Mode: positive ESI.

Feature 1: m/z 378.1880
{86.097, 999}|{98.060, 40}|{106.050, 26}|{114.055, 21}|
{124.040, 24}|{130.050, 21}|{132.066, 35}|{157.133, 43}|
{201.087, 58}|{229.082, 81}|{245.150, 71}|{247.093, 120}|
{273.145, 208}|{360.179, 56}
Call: C15H28N3O8+; most likely C15H27N3O8 as [M+H]+. No structure assigned. Confidence 0.87. RT 47 s.
Annotated peaks: 273.145 = C12H21N2O5+ (loss of C3H7NO3) | 247.093 = C9H15N2O6+ (loss of C6H13NO2) | 245.150 = C11H21N2O4+ (loss of C4H7NO4) | 229.082 = C9H13N2O5+ (loss of C6H15NO3) | 201.087 = C8H13N2O4+ (loss of C7H15NO4) | 157.133 = C8H17N2O+ | 98.060 = C5H8NO+ | 86.097 = C5H12N+

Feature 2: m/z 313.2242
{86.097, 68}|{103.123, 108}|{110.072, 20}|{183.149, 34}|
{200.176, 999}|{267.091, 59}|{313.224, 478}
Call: Formula candidates: C15H29N4O3+, score 0.70. Top candidate: [M+H]+ of C15H28N4O3. Assuming C15H29N4O3+: fragment formulas: 200.176 C10H22N3O+, 103.123 C5H15N2+, 86.097 C5H12N+. RT 48 s.

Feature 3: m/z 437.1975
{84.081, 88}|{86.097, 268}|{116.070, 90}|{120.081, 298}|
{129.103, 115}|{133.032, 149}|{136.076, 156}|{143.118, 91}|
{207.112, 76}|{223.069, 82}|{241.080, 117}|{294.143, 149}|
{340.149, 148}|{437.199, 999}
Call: By mass alone: 136.076 C8H10NO+, 129.103 C6H13N2O+, 120.081 C8H10N+, 116.070 C5H10NO2+, 86.097 C5H12N+, 84.081 C5H10N+. Often a marker: 136.076 (tyrosine immonium), 120.081 (phenylalanine immonium), 86.097 (leucine or isoleucine immonium); isomers are possible. RT 126 s.

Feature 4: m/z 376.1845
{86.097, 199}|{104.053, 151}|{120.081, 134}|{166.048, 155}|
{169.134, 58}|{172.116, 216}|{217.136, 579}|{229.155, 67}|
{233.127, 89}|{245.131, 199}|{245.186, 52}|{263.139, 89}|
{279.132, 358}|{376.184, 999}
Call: The ion is C17H27N3NaO5+. Another ion of the same compound would help confirm this. RT 141 s.

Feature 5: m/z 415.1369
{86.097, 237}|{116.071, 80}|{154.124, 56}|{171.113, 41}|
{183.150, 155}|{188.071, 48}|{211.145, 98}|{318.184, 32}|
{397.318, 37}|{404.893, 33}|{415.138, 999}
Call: By mass alone: 171.113 C8H15N2O2+, 116.071 C5H10NO2+, 86.097 C5H12N+. Often a marker: 86.097 (leucine or isoleucine immonium); isomers are possible. Formula candidates: C18H19N6O6+, score 0.39. RT 146 s.

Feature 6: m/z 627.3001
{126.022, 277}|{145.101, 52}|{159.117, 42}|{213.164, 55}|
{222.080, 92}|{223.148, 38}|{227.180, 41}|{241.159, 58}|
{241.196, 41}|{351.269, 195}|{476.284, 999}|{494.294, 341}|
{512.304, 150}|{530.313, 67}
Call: C27H51N2O10S2+; most likely C27H47NO10S2 as [M+NH4]+. No structure assigned. RT 179 s.

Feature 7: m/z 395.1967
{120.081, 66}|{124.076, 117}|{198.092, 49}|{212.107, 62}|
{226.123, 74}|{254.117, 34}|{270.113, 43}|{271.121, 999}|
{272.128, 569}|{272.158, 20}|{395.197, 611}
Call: Tentative composition C23H27N2O4+. Confidence 0.81. RT 211 s.
Annotated peaks: 395.197 = C23H27N2O4+ (precursor) | 272.128 = C16H18NO3+ (loss of C7H9NO) | 271.121 = C16H17NO3+• | 270.113 = C16H16NO3+ (loss of C7H11NO) | 226.123 = C15H16NO+ (loss of C8H11NO3) | 212.107 = C14H14NO+ (loss of C9H13NO3) | 198.092 = C13H12NO+ (loss of C10H15NO3) | 124.076 = C7H10NO+ | 120.081 = C8H10N+

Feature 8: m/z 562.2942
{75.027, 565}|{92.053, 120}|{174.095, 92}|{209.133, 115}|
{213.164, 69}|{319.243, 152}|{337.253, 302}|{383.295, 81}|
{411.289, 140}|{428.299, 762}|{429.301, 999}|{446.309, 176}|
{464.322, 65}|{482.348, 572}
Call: Unassigned. RT 231 s.

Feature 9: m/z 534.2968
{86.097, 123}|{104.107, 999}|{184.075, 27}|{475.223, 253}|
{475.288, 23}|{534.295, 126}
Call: Likely the lipid LPC 16:0 (C24H50NO7P, [M+K]+). Confidence 0.82. RT 354 s.
Annotated peaks: 534.295 = C24H50KNO7P+ (precursor) | 475.223 = C21H41KO7P+ (loss of C3H9N) | 104.107 = C5H14NO+ | 86.097 = C5H12N+

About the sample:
Organism: Mus musculus
Instrument: Q Exactive
Material: feces
Study: IHCair BSH mouse fecal QE
